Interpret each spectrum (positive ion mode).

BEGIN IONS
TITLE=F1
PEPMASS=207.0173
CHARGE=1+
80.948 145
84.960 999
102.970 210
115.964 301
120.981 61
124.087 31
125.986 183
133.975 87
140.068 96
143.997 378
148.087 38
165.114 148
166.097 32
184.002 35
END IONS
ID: Likely inorganic or metal-containing ion. Eluted at 7.8 min.

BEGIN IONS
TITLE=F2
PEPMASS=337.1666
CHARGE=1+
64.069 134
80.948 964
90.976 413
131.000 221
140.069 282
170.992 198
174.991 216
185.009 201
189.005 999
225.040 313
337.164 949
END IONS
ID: Likely metal adduct ion. A better scan would help confirm this. Eluted at 7.8 min.

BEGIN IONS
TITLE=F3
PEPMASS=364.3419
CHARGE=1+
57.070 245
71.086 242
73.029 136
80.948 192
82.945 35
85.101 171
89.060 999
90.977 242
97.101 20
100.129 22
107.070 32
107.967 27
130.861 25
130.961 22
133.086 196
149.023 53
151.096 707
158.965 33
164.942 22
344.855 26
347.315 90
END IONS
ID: Tentatively 2-[2-(2-tetradecoxyethoxy)ethoxy]ethanol, CCCCCCCCCCCCCCOCCOCCOCCO or a related isomer (C20H42O4, [M+NH4]+). Likely class: Organooxygen compounds. Eluted at 7.8 min.
Assigned peaks: m/z 347.315 C20H43O4+ (NH3 lost); m/z 151.096 C6H15O4+; m/z 85.101 C6H13+; m/z 73.029 C3H5O2+; m/z 71.086 C5H11+; m/z 57.070 C4H9+
Candidates for C20H42O4 [M+NH4]+, with the chance of each: 2-[2-(2-tetradecoxyethoxy)ethoxy]ethanol, CCCCCCCCCCCCCCOCCOCCOCCO 0.70; other 0.30

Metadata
Organism or sample type: Mus musculus
Instrument: Q Exactive
Preparation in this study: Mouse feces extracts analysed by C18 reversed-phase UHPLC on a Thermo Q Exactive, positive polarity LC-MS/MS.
This injection: medium: high-fat diet; material: feces
Study: SEED - Fpr1
Repository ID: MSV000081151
